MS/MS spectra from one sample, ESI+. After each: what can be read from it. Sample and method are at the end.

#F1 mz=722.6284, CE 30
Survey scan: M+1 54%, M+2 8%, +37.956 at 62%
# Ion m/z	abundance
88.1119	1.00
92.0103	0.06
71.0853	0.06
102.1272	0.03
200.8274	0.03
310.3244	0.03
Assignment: Low-mass fragments fit 88.1119 C5H14N+, 71.0853 C5H11+. Ranked ion formulas (unconfirmed): C44H84NO6+ (score 0.89, explains 82%). Eluted at 21.2 min.

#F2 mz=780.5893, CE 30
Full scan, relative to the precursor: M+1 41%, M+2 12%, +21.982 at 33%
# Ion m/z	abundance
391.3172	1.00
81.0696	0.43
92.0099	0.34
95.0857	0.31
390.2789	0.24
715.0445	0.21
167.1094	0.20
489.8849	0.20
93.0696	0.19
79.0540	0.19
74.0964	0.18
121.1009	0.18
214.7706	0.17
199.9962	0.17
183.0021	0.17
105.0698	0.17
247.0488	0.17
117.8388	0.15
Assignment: Best ion formula, uncertain: C45H83NO7P+. Eluted at 21.0 min.

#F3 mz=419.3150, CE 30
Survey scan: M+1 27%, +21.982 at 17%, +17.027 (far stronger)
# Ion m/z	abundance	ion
149.0229	1.00	C8H5O3+
71.0853	0.91	C5H11+
57.0700	0.60	C4H9+
85.1010	0.44	C6H13+
92.0096	0.41
71.0428	0.10
51.9192	0.09
52.0831	0.09
Assignment: Ion C26H43O4+, likely [M+H]+ of C26H42O4; structure open. Likely class: Benzene and substituted derivatives. Eluted at 21.2 min.
Candidates for C26H42O4 [M+H]+, with the chance of each: Diisononyl phthalate, CC(C)CCCCCCOC(=O)c1ccccc1C(=O)OCCCCCCC(C)C (30%) | Bis(3,5,5-trimethylhexyl) phthalate, CC(CCOC(=O)c1ccccc1C(=O)OCCC(C)CC(C)(C)C)CC(C)(C)C (5%) | bis(2,4-dimethylheptyl) benzene-1,2-dicarboxylate, CCCC(C)CC(C)COC(=O)c1ccccc1C(=O)OCC(C)CC(C)CCC (3%) | none of these (62%)

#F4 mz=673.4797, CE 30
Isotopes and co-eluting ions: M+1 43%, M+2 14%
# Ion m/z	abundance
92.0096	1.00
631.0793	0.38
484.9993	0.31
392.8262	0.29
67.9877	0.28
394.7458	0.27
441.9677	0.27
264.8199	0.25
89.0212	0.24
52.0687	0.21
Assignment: The ion is C39H70KO6+. This ion alone may not settle the call. Some main peaks are unassigned, so the spectrum may be mixed. Eluted at 21.2 min.

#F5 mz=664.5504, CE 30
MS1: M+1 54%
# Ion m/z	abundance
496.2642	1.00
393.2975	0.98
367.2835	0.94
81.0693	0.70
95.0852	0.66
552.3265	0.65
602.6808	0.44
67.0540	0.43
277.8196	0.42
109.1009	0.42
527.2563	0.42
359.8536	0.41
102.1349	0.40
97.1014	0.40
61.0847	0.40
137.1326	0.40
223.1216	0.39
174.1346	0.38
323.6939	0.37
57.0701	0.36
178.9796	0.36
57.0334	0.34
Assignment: Best ion formula, uncertain: C40H74NO6+. Eluted at 21.1 min.

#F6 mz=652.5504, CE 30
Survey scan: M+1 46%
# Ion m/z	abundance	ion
381.2996	1.00	C23H41O4+
71.0489	0.29	C4H7O+
547.4719	0.25	C35H63O4+
81.0695	0.15	C6H9+
237.2204	0.14	C16H29O+
95.0852	0.13	C7H11+
83.0854	0.13	C6H11+
121.1009	0.12	C9H13+
135.1164	0.11	C10H15+
69.0698	0.11	C5H9+
97.1010	0.10	C7H13+
67.0542	0.08	C5H7+
123.1166	0.06	C9H15+
219.2100	0.06	C16H27+
109.1009	0.06	C8H13+
111.1165	0.05	C8H15+
137.1319	0.05	C10H17+
55.0543	0.04	C4H7+
149.1320	0.04	C11H17+
93.0695	0.04
107.0851	0.04
57.0700	0.03
79.0541	0.03
71.0854	0.02
Assignment: Best ion formula, uncertain: C39H74NO6+. Eluted at 21.2 min.

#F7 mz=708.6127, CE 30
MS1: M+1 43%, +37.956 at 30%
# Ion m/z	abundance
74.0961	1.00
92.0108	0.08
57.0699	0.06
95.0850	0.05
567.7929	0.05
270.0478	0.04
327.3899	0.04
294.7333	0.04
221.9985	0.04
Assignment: Low-mass fragments fit 74.0961 C4H12N+, 57.0699 C4H9+. Eluted at 21.2 min.

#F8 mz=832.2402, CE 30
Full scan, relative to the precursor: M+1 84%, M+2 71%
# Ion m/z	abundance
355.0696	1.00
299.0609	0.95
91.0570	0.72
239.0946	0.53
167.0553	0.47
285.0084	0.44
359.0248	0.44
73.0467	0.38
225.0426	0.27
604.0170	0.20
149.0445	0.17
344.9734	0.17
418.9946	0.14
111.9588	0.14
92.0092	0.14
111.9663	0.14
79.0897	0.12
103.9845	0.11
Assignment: Reads as siloxane background ion. Eluted at 21.2 min.

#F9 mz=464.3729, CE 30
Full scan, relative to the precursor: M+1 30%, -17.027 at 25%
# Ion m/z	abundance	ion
74.0964	1.00	C4H12N+
149.0229	0.03
57.0699	0.03
Assignment: Best ion formula, uncertain: C28H50NO4+. Eluted at 21.1 min.

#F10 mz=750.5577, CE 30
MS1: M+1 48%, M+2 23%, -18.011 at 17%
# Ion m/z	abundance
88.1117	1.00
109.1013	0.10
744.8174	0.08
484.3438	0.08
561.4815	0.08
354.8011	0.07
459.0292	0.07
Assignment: Low-mass fragments fit 109.1013 C8H13+, 88.1117 C5H14N+. Eluted at 21.1 min.

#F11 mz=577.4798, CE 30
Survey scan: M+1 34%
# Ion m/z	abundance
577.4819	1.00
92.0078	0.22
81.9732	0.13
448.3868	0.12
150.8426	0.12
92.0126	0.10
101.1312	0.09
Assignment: The ion is C34H66NaO5+. This ion alone may not settle the call. Eluted at 21.2 min.

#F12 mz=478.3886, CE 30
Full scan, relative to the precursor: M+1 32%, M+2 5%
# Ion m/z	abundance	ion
88.1118	1.00	C5H14N+
71.0854	0.03
Assignment: Best ion formula, uncertain: C29H52NO4+. Eluted at 21.1 min.

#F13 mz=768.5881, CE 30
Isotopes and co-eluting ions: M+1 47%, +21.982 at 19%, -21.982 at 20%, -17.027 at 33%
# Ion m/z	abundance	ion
391.3201	1.00	C25H43O3+
92.0119	0.43
81.0696	0.31	C6H9+
95.0856	0.28	C7H11+
67.0540	0.24	C5H7+
92.0072	0.23
280.3006	0.20
93.0701	0.18	C7H9+
552.1471	0.18
79.9514	0.17
130.9048	0.17
92.8634	0.15
Assignment: Best ion formula, uncertain: C44H83NO7P+. Eluted at 21.2 min.

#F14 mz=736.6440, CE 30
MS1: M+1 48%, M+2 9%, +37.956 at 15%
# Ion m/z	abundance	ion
102.1276	1.00
85.1010	0.14	C6H13+
74.0961	0.10
574.3269	0.05
92.0092	0.04
70.9804	0.04
164.1476	0.04
398.9237	0.04
173.8497	0.04
176.8269	0.04
79.9695	0.03
Assignment: Best ion formula, uncertain: C45H86NO6+. Eluted at 21.2 min.

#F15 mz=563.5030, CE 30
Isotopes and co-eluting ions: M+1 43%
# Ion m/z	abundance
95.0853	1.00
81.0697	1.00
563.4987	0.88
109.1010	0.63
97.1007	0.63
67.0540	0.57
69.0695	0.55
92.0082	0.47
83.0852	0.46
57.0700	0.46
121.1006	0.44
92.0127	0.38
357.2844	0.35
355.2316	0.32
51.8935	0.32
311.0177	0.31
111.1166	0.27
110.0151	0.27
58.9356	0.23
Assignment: Ranked ion formulas (unconfirmed): C36H67O4+ (score 0.81, explains 67%). Under C36H67O4+: fragment formulas: 121.1006 C9H13+, 111.1166 C8H15+, 109.1010 C8H13+, 97.1007 C7H13+, 95.0853 C7H11+, 83.0852 C6H11+, 81.0697 C6H9+, 69.0695 C5H9+, 67.0540 C5H7+, 57.0700 C4H9+. Eluted at 21.1 min.

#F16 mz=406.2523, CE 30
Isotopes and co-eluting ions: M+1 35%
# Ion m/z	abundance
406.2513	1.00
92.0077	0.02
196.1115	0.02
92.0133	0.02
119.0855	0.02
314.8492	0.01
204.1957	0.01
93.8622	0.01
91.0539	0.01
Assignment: Best ion formula, uncertain: C30H32N+. A better scan would help confirm this. Eluted at 21.1 min.

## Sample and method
Organism: Mus musculus
MS platform: Thermo Q Exactive Orbitrap
Sample: treatment: branched-chain fatty acid mix (iso-FA 16:0, iso-FA 17:0, anteiso-FA 17:0); dose: 100 uM; time: 96 h; genotype: wild type; material: differentiated adipocytes (cultured cells); strain: 3T3-L1
Dataset: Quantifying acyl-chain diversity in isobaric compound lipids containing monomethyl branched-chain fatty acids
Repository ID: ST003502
